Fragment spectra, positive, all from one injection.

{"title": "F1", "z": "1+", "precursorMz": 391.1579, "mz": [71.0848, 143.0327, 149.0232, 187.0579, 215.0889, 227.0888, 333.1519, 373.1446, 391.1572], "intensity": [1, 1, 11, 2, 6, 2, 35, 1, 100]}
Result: Likely formula C15H28O10 ([M+Na]+, ion C15H28NaO10+). A better scan would help confirm this. (p = 0.75). It comes off at 353 s.
Peaks:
- 391.1572 precursor
- 333.1519 C13H26NaO8+ (C2H2O2 lost)
- 227.0888 C9H16NaO5+
- 215.0889 C8H16NaO5+
- 187.0579 C6H12NaO5+
- 149.0232 C8H5O3+
Candidates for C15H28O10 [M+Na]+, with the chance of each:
- COC(=O)COCCOCCOCCOCCOCCOCC(=O)O 0.31
- something else 0.69

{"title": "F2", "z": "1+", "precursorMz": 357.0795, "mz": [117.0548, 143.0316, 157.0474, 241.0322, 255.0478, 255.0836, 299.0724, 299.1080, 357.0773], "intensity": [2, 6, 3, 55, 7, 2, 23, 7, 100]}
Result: Likely formula C13H18O10 ([M+Na]+, ion C13H18NaO10+). (p = 0.80). It comes off at 359 s.
Peaks:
- 357.0773 precursor
- 255.0478 C9H12NaO7+
- 241.0322 C8H10NaO7+
- 157.0474 C5H10NaO4+
- 143.0316 C4H8NaO4+
- 117.0548 C5H9O3+

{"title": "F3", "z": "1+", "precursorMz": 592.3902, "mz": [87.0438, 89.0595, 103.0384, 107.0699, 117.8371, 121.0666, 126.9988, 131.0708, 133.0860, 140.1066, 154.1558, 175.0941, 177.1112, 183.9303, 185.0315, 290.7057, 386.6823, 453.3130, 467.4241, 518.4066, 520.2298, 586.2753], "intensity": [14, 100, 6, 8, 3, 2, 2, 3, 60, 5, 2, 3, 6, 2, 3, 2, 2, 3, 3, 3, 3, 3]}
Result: Likely formula C26H54O13 ([M+NH4]+, ion C26H58NO13+). (p = 0.73). It comes off at 413 s.
Peaks:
- 177.1112 C8H17O4+
- 133.0860 C6H13O3+
- 107.0699 C4H11O3+
- 103.0384 C4H7O3+
- 89.0595 C4H9O2+
- 87.0438 C4H7O2+
Candidates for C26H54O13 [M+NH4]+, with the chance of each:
- CCOCCOCCOCCOCCOCCOCCOCCOCCOCCOCCOCCOCCO 0.30
- OCCOCCOCCOCCOCCOCCCCOCCOCCOCCOCCOCCOCCO 0.05
- something else 0.65

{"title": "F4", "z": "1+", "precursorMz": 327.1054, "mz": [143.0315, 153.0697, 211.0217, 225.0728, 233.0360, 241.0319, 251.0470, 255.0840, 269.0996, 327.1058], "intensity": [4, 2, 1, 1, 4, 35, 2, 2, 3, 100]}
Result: Ranked ion formulas (unconfirmed): C13H20NaO8+ (75% of fragment height); C19H19O3S+ (69% of fragment height). Top candidate: [M+Na]+ of C13H20O8. If C13H20NaO8+: assigned ions: 269.0996 C11H18NaO6+, 255.0840 C10H16NaO6+, 241.0319 C8H10NaO7+, 153.0697 C12H9+, 143.0315 C4H8NaO4+. It comes off at 414 s.

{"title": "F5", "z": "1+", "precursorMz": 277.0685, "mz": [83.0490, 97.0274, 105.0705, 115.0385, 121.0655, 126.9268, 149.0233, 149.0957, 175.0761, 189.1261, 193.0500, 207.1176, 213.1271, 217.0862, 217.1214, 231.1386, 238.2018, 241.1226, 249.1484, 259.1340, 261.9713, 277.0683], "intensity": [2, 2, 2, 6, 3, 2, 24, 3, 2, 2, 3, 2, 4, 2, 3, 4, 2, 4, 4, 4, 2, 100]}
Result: Likely formula C12H14O6 ([M+Na]+, ion C12H14NaO6+). This ion alone may not settle the call. (p = 0.85). It comes off at 416 s.
Peaks:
- 277.0683 precursor
- 193.0500 C10H9O4+ (C2H5NaO2 lost)
- 175.0761 C11H11O2+
- 149.0957 C10H13O+
- 149.0233 C8H5O3+
- 121.0655 C8H9O+
- 115.0385 C5H7O3+
- 105.0705 C8H9+
- 83.0490 C5H7O+

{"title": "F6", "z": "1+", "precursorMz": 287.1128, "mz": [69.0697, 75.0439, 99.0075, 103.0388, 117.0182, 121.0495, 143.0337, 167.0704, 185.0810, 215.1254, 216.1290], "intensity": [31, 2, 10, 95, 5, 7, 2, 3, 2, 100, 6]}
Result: Low-mass fragments fit 121.0495 C4H9O4+, 117.0182 C4H5O4+, 103.0388 C4H7O3+, 99.0075 C4H3O3+, 69.0697 C5H9+. It comes off at 419 s.

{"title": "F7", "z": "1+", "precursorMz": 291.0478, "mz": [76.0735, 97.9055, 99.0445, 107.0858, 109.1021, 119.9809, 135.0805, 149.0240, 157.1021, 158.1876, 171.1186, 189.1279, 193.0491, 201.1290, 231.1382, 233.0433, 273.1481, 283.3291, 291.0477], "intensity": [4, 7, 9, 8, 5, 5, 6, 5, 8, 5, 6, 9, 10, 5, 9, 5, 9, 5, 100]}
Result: The ion is C12H12NaO7+. This ion alone may not settle the call. It comes off at 429 s.

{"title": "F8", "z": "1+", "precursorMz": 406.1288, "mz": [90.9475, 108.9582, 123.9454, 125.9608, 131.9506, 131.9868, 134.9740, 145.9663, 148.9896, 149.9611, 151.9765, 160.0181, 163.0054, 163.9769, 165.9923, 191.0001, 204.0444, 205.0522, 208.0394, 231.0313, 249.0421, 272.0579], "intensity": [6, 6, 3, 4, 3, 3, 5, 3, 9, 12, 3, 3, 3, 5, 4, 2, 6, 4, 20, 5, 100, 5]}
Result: Reads as iron adduct ion (FeC16H30O8+). (p = 0.85). It comes off at 438 s.

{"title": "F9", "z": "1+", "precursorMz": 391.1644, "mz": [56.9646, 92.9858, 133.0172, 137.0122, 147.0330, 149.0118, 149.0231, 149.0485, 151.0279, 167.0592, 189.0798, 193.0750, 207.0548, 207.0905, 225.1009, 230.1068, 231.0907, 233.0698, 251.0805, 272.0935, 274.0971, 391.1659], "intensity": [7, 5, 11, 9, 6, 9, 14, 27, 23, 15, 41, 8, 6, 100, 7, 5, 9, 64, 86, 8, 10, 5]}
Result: Reads as calcium adduct ion (CaC16H31O8+). (p = 0.86). It comes off at 439 s.

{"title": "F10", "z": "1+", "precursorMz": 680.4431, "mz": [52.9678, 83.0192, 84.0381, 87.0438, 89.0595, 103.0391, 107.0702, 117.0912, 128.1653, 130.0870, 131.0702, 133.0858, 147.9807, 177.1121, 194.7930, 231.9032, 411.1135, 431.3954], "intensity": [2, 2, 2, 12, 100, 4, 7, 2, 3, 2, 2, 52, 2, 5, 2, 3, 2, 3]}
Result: Likely formula C30H62O15 ([M+NH4]+, ion C30H66NO15+). Class: Organooxygen compounds. (p = 0.86). It comes off at 449 s.
Peaks:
- 177.1121 C8H17O4+
- 133.0858 C6H13O3+
- 107.0702 C4H11O3+
- 89.0595 C4H9O2+
- 87.0438 C4H7O2+
Candidates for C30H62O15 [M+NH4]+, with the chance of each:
- CCOCCOCCOCCOCCOCCOCCOCCOCCOCCOCCOCCOCCOCCOCCO 0.43
- OCCOCCOCCOCCOCCOCCOCCCCOCCOCCOCCOCCOCCOCCOCCO 0.17
- something else 0.40

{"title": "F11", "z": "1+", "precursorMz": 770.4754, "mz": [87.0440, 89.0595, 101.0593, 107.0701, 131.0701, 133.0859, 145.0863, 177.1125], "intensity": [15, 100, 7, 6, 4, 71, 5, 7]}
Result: Likely formula C33H68O18 ([M+NH4]+, ion C33H72NO18+). (p = 0.89). It comes off at 457 s.
Peaks:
- 177.1125 C8H17O4+
- 145.0863 C7H13O3+
- 133.0859 C6H13O3+
- 131.0701 C6H11O3+
- 107.0701 C4H11O3+
- 101.0593 C5H9O2+
- 89.0595 C4H9O2+
- 87.0440 C4H7O2+
Candidates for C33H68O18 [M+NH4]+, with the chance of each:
- OCCOCCOCCOCCOCCOCC(COCCOCCOCCOCCOCCO)OCCOCCOCCOCCOCCO 0.13
- something else 0.87

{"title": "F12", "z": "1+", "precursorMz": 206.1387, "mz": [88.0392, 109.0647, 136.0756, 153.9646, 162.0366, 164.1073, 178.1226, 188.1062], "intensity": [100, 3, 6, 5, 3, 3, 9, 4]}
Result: Likely formula C9H19NO4 ([M+H]+, ion C9H20NO4+). (p = 0.82). It comes off at 458 s.
Peaks:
- 136.0756 C8H10NO+ (CH10O3 lost)
- 88.0392 C3H6NO2+

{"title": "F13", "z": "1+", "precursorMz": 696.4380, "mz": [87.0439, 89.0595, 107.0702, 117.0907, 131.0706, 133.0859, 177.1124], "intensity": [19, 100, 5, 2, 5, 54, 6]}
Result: [M+NH4]+ of C30H62O16, probably HO-PEG15-OH, OCCOCCOCCOCCOCCOCCOCCOCCOCCOCCOCCOCCOCCOCCOCCO. Class: Organooxygen compounds. (p = 0.89). It comes off at 463 s.
Peaks:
- 177.1124 C8H17O4+ from *CCOCCOCCOCCO
- 133.0859 C6H13O3+ from *CCOCCOCCO
- 131.0706 C6H11O3+
- 107.0702 C4H11O3+ from *OCCOCCO
- 89.0595 C4H9O2+ from *CCOCCO
- 87.0439 C4H7O2+
Candidates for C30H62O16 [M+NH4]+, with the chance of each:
- HO-PEG15-OH, OCCOCCOCCOCCOCCOCCOCCOCCOCCOCCOCCOCCOCCOCCOCCO 0.89
- something else 0.11

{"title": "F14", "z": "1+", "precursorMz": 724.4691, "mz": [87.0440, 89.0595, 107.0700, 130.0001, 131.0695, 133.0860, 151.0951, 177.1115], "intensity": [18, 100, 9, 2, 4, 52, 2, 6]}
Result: Best ion formula, uncertain: C32H70NO16+. (p = 0.59). It comes off at 467 s.
Peaks:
- 177.1115 C8H17O4+
- 133.0860 C6H13O3+
- 131.0695 C6H11O3+
- 107.0700 C4H11O3+
- 89.0595 C4H9O2+
- 87.0440 C4H7O2+
Candidates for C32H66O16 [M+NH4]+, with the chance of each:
- OCCOCCOCCOCCOCCOCCOCCOCCCCOCCOCCOCCOCCOCCOCCOCCO (in silico) 0.11
- CCOCCOCCOCCOCCOCCOCCOCCOCCOCCOCCOCCOCCOCCOCCOCCO 0.04
- something else 0.85

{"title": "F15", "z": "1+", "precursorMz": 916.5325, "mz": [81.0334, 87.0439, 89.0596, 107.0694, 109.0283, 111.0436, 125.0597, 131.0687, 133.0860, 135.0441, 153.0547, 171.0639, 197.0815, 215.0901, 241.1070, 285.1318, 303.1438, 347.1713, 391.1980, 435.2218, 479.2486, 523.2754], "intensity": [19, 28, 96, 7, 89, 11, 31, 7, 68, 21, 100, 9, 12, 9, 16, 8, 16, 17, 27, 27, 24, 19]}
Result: Low-mass fragments fit 153.0547 C8H9O3+, 133.0860 C6H13O3+, 125.0597 C7H9O2+, 111.0436 C6H7O2+, 109.0283 C6H5O2+, 89.0596 C4H9O2+, 87.0439 C4H7O2+, 81.0334 C5H5O+. Commonly read as 133.0860 (polyethylene glycol unit), 89.0596 (polyethylene glycol unit), though other structures fit. It comes off at 468 s.

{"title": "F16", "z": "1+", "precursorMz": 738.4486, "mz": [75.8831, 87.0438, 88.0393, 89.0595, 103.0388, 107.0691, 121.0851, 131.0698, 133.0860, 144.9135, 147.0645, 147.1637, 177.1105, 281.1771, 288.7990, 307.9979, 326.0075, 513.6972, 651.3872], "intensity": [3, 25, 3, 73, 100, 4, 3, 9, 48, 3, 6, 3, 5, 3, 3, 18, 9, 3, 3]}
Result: Likely formula C32H64O17 ([M+NH4]+, ion C32H68NO17+). (p = 0.85). It comes off at 478 s.
Peaks:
- 147.0645 C6H11O4+
- 133.0860 C6H13O3+
- 131.0698 C6H11O3+
- 103.0388 C4H7O3+
- 89.0595 C4H9O2+
- 87.0438 C4H7O2+
Candidates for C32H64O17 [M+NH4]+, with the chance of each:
- CC(C)(C)OC(=O)COCCOCCOCCOCCOCCOCCOCCOCCOCCOCCOCCOCCOCCOO (in silico) 0.07
- CC(=O)OCCOCCOCCOCCOCCOCCOCCOCCOCCOCCOCCOCCOCCOCCOCCO 0.04
- something else 0.89

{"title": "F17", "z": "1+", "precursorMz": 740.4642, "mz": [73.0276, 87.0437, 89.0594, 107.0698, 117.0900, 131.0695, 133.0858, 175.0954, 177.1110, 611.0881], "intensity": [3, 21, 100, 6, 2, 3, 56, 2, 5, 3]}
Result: [M+NH4]+ of C32H66O17, probably HO-PEG16-OH, OCCOCCOCCOCCOCCOCCOCCOCCOCCOCCOCCOCCOCCOCCOCCOCCO. (p = 0.84). It comes off at 484 s.
Peaks:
- 133.0858 C6H13O3+ from *CCOCCOCCO
- 107.0698 C4H11O3+ from *OCCOCCO
- 89.0594 C4H9O2+ from *CCOCCO
- 87.0437 C4H7O2+
Candidates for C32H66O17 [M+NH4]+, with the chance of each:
- HO-PEG16-OH, OCCOCCOCCOCCOCCOCCOCCOCCOCCOCCOCCOCCOCCOCCOCCOCCO 0.84
- something else 0.16

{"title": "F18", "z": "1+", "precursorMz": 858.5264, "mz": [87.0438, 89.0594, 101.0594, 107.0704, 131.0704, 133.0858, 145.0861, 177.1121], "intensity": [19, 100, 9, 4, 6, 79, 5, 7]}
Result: Best ion formula, uncertain: C37H80NO20+. (p = 0.69). It comes off at 485 s.
Peaks:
- 177.1121 C8H17O4+
- 145.0861 C7H13O3+
- 133.0858 C6H13O3+
- 131.0704 C6H11O3+
- 101.0594 C5H9O2+
- 89.0594 C4H9O2+
- 87.0438 C4H7O2+

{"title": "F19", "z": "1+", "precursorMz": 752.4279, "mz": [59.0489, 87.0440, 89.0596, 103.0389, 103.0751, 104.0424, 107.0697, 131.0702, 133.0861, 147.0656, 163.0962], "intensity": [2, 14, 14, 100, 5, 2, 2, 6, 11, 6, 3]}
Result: Best ion formula, uncertain: C32H66NO18+. Class: Carboxylic acids and derivatives. (p = 0.68). It comes off at 487 s.
Peaks:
- 147.0656 C6H11O4+
- 133.0861 C6H13O3+
- 131.0702 C6H11O3+
- 103.0751 C5H11O2+
- 103.0389 C4H7O3+
- 89.0596 C4H9O2+
- 87.0440 C4H7O2+
Candidates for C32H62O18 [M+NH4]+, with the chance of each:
- COC(=O)CCOCCOCCOCCOCCOCCOCCOCCOCCOCCOCCOCCOCCOCCOCC(=O)O (in silico) 0.07
- COC(=O)COCCOCCOCCOCCOCCOCCOCCOCCOCCOCCOCCOCCOCCOCC(=O)OC 0.05
- CC(=O)OCCOCCOCCOCCOCCOCCOCCOCCOCCOCCOCCOCCOCCOCCOCC(=O)O (in silico) 0.04
- something else 0.84

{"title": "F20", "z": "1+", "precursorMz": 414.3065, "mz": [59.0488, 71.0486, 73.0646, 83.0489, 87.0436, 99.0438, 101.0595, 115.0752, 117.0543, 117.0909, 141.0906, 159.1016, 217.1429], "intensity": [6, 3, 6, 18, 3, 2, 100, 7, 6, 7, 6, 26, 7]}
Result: Best ion formula, uncertain: C19H44NO8+. (p = 0.68). It comes off at 489 s.
Peaks:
- 217.1429 C11H21O4+
- 159.1016 C8H15O3+
- 141.0906 C8H13O2+
- 117.0909 C6H13O2+
- 117.0543 C5H9O3+
- 115.0752 C6H11O2+
- 101.0595 C5H9O2+
- 83.0489 C5H7O+
- 73.0646 C4H9O+
- 59.0488 C3H7O+

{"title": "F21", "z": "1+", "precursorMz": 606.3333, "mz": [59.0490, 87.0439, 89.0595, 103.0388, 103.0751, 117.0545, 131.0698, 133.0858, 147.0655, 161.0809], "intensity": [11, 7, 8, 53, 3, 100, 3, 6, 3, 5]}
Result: [M+NH4]+ of C25H48O15, probably COC(=O)COCCOCCOCCOCCOCCOCCOCCOCCOCCOCCOCC(=O)O. (p = 0.71). It comes off at 496 s.
Peaks:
- 161.0809 C7H13O4+ from *CCOCCOCC(=O)OC
- 133.0858 C6H13O3+
- 117.0545 C5H9O3+ from *CCOCC(=O)OC
- 103.0388 C4H7O3+
- 89.0595 C4H9O2+
- 87.0439 C4H7O2+
- 59.0490 C3H7O+
Candidates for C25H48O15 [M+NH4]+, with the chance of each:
- COC(=O)COCCOCCOCCOCCOCCOCCOCCOCCOCCOCCOCC(=O)O 0.71
- something else 0.29

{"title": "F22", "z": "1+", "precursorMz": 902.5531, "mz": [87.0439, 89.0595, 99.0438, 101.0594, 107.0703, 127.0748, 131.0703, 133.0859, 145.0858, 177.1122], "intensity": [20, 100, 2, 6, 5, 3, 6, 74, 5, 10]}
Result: Best ion formula, uncertain: C39H84NO21+. (p = 0.61). It comes off at 498 s.
Peaks:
- 177.1122 C8H17O4+
- 145.0858 C7H13O3+
- 133.0859 C6H13O3+
- 131.0703 C6H11O3+
- 107.0703 C4H11O3+
- 101.0594 C5H9O2+
- 89.0595 C4H9O2+
- 87.0439 C4H7O2+

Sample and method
Source given for the study: environmental samples
MS platform: Q Exactive
Preparation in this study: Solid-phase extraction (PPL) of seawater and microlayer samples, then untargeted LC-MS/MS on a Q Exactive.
This injection: material: filter; extract: solid-phase extraction (PPL); setting: seaspray mesocosm
Title: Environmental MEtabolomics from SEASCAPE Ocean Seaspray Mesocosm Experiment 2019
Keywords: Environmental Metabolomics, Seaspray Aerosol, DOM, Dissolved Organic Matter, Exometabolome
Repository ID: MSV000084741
